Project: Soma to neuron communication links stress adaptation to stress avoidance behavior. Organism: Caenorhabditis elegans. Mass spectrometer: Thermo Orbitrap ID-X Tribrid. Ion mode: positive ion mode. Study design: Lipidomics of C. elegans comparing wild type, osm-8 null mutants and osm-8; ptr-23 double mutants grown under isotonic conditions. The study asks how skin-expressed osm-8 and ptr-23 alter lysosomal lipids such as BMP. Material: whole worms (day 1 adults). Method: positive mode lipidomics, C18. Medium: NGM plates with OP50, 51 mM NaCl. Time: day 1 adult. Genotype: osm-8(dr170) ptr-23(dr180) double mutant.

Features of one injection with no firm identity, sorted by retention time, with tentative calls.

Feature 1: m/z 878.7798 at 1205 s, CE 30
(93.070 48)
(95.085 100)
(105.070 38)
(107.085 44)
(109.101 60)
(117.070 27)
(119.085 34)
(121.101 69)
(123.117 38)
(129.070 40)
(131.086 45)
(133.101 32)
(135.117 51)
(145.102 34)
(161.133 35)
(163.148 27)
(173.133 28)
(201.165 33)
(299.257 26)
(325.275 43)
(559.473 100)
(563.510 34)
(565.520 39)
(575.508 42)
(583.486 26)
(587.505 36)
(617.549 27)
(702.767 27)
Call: Ion formula probably C54H104NO7+. A better scan would help confirm this. Confidence 0.79. The spectrum may be mixed.
Peaks: m/z 617.549 C40H73O4+; m/z 299.257 C18H35O3+; m/z 173.133 C13H17+; m/z 163.148 C12H19+; m/z 161.133 C12H17+; m/z 145.102 C11H13+; m/z 135.117 C10H15+; m/z 133.101 C10H13+; m/z 131.086 C10H11+; m/z 129.070 C10H9+; m/z 123.117 C9H15+; m/z 121.101 C9H13+; m/z 119.085 C9H11+; m/z 117.070 C9H9+; m/z 109.101 C8H13+; m/z 107.085 C8H11+; m/z 105.070 C8H9+; m/z 95.085 C7H11+; m/z 93.070 C7H9+

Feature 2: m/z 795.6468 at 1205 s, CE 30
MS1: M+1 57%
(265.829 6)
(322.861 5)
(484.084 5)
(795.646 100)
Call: The ion is C49H88NaO6+. A better scan would help confirm this.

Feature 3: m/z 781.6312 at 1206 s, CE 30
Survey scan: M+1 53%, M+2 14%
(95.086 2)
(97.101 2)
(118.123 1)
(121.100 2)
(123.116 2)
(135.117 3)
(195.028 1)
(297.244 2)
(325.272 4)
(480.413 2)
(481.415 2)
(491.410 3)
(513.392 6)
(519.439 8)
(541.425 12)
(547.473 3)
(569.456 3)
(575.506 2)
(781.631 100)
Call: Ion formula probably C48H86NaO6+.
Peaks: m/z 781.631 C48H86NaO6+ precursor; m/z 569.456 C37H61O4+; m/z 541.425 C35H57O4+; m/z 519.439 C33H59O4+; m/z 325.272 C20H37O3+; m/z 195.028 C9H7O5+; m/z 135.117 C10H15+; m/z 123.116 C9H15+; m/z 121.100 C9H13+; m/z 97.101 C7H13+; m/z 95.086 C7H11+

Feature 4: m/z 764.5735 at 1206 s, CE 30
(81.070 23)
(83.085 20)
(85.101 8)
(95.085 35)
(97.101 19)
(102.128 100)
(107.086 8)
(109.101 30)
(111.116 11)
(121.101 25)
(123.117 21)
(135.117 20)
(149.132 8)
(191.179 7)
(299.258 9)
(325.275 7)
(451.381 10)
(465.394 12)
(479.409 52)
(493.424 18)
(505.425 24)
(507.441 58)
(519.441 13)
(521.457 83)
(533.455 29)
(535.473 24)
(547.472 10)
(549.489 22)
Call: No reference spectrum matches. No confident formula. By mass alone: 135.117 C10H15+, 123.117 C9H15+, 121.101 C9H13+, 111.116 C8H15+, 109.101 C8H13+, 107.086 C8H11+, 102.128 C6H16N+, 97.101 C7H13+, 95.085 C7H11+, 85.101 C6H13+, 83.085 C6H11+, 81.070 C6H9+. The spectrum may be mixed.

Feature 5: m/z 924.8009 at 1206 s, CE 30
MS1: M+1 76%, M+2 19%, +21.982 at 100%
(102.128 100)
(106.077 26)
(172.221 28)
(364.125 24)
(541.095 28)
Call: Ion formula probably C59H106NO6+. Class: Glycerolipids. Confidence 0.82.
Peaks: m/z 106.077 C8H10+•

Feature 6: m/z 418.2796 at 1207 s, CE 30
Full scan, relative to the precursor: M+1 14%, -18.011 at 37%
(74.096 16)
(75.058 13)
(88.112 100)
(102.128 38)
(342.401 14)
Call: Ion formula probably C21H40NO7+. A better scan would help confirm this. Confidence 0.76.
Peaks: m/z 102.128 C6H16N+; m/z 88.112 C5H14N+; m/z 74.096 C4H12N+

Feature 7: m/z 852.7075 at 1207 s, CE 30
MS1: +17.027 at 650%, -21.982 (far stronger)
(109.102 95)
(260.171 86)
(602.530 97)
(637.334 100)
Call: Ion formula probably C54H94NO6+. Confidence 0.82.
Peaks: m/z 602.530 C42H68NO+; m/z 109.102 C8H13+

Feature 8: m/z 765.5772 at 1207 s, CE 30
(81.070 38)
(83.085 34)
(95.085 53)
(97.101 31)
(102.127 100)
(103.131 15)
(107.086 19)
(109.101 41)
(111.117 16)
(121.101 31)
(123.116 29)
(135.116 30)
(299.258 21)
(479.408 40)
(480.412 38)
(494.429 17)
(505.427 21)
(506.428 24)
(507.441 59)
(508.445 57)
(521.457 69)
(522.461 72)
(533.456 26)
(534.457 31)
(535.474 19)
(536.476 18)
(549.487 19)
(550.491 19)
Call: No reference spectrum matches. No confident formula. By mass alone: 135.116 C10H15+, 123.116 C9H15+, 121.101 C9H13+, 111.117 C8H15+, 109.101 C8H13+, 107.086 C8H11+, 102.127 C6H16N+, 97.101 C7H13+, 95.085 C7H11+, 83.085 C6H11+, 81.070 C6H9+. The spectrum may be mixed.

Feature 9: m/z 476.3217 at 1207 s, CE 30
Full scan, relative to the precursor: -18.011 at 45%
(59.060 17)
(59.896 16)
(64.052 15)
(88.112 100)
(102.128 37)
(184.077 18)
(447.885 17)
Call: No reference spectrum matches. Tentative formulas, best first: C24H46NO8+, score 0.17. By mass alone: 102.128 C6H16N+, 88.112 C5H14N+.

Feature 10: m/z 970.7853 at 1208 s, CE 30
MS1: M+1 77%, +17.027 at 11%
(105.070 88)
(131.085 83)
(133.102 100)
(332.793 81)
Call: C63H104NO6+; most likely C63H100O6 as [M+NH4]+. No structure assigned. Class: Glycerolipids. Confidence 0.82.
Peaks: m/z 133.102 C10H13+; m/z 131.085 C10H11+; m/z 105.070 C8H9+

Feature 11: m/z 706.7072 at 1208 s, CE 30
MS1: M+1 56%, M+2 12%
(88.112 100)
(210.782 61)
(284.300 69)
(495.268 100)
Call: Ion formula probably C46H92NO3+. Some main peaks are unassigned, so the spectrum may be mixed.

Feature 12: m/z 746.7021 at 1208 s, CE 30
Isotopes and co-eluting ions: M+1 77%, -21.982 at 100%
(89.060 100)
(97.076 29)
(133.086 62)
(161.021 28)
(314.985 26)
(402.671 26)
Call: Ion formula probably C46H93NNaO4+. Another ion of the same compound would help confirm this. Confidence 0.54.

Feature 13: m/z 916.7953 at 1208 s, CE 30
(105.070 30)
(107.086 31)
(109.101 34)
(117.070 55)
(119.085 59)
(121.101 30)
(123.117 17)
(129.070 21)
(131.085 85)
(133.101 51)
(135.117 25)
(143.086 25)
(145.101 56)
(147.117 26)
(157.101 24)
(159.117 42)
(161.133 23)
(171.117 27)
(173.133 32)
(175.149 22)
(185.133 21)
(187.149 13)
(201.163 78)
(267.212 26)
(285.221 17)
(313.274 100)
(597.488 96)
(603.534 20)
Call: Ion formula probably C57H106NO7+. Confidence 0.55. The spectrum may be mixed.
Peaks: m/z 603.534 C39H71O4+; m/z 313.274 C19H37O3+; m/z 285.221 C20H29O+; m/z 201.163 C15H21+; m/z 187.149 C14H19+; m/z 175.149 C13H19+; m/z 173.133 C13H17+; m/z 171.117 C13H15+; m/z 161.133 C12H17+; m/z 159.117 C12H15+; m/z 157.101 C12H13+; m/z 147.117 C11H15+; m/z 145.101 C11H13+; m/z 143.086 C11H11+; m/z 135.117 C10H15+; m/z 133.101 C10H13+; m/z 131.085 C10H11+; m/z 129.070 C10H9+; m/z 123.117 C9H15+; m/z 121.101 C9H13+; m/z 119.085 C9H11+; m/z 117.070 C9H9+; m/z 109.101 C8H13+; m/z 107.086 C8H11+; m/z 105.070 C8H9+

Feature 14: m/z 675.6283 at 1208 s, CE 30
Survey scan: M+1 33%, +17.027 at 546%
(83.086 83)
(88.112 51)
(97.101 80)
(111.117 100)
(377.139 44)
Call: Ion formula probably C44H83O4+. Confidence 0.56.
Ranked candidates for C44H82O4 [M+H]+: bis(3,7,11,15-tetramethylhexadec-2-enyl) butanedioate, CC(=CCOC(=O)CCC(=O)OCC=C(C)CCCC(C)CCCC(C)CCCC(C)C)CCCC(C)CCCC(C)CCCC(C)C, p=0.10; not listed, p=0.90
Peaks: m/z 111.117 C8H15+; m/z 97.101 C7H13+; m/z 83.086 C6H11+

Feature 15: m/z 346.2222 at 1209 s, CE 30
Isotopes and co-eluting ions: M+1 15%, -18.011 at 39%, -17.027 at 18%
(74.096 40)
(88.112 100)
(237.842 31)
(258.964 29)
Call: Ion formula probably C17H32NO6+. Confidence 0.64.
Ranked candidates for C17H28O6 [M+NH4]+: CCCCCCCCCCC(C(=O)O)C1(C(=O)O)CCC(=O)O1, p=0.30; not listed, p=0.70
Peaks: m/z 88.112 C5H14N+; m/z 74.096 C4H12N+

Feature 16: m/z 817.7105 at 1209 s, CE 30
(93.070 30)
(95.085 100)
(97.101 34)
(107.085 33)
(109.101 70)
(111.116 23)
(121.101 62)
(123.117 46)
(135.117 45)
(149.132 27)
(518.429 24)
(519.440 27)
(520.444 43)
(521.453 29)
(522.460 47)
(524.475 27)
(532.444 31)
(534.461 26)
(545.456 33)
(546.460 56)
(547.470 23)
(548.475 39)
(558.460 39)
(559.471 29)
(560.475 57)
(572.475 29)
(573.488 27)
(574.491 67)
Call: Ion formula probably C51H94NO6+.

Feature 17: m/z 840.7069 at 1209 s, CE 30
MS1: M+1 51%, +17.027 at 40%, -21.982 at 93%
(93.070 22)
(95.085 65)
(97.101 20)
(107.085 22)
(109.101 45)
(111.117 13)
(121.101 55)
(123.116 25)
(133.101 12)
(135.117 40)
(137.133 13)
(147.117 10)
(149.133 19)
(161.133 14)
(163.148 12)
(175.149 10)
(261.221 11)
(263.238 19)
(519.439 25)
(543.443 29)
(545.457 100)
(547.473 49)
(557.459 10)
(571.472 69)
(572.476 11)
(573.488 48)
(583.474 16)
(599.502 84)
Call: The ion is C53H94NO6+. Class: Glycerolipids. Confidence 1.00.
Peaks: m/z 599.502 C39H67O4+; m/z 573.488 C37H65O4+; m/z 571.472 C37H63O4+; m/z 547.473 C38H61NO+•; m/z 519.439 C33H59O4+; m/z 261.221 C18H29O+; m/z 175.149 C13H19+; m/z 163.148 C12H19+; m/z 161.133 C12H17+; m/z 149.133 C11H17+; m/z 147.117 C11H15+; m/z 137.133 C10H17+; m/z 135.117 C10H15+; m/z 133.101 C10H13+; m/z 123.116 C9H15+; m/z 121.101 C9H13+; m/z 111.117 C8H15+; m/z 109.101 C8H13+; m/z 107.085 C8H11+; m/z 97.101 C7H13+; m/z 95.085 C7H11+; m/z 93.070 C7H9+

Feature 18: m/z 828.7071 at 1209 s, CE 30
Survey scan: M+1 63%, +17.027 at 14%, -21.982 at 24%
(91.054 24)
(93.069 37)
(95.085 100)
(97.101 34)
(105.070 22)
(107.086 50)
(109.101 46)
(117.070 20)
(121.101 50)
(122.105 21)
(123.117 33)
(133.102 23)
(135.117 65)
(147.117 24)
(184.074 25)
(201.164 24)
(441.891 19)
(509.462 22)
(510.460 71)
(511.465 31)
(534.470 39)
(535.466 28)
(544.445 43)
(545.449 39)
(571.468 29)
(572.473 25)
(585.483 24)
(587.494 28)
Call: Ion formula probably C52H94NO6+.
Peaks: m/z 184.074 C9H12O4+•; m/z 147.117 C11H15+; m/z 135.117 C10H15+; m/z 133.102 C10H13+; m/z 123.117 C9H15+; m/z 121.101 C9H13+; m/z 117.070 C9H9+; m/z 109.101 C8H13+; m/z 107.086 C8H11+; m/z 105.070 C8H9+; m/z 97.101 C7H13+; m/z 95.085 C7H11+; m/z 93.069 C7H9+; m/z 91.054 C7H7+

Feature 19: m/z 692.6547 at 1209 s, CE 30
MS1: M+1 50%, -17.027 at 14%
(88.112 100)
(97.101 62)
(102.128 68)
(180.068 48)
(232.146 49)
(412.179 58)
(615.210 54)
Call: Ion formula probably C44H86NO4+. Another ion of the same compound would help confirm this. Confidence 0.73.
Peaks: m/z 102.128 C6H16N+; m/z 97.101 C7H13+; m/z 88.112 C5H14N+
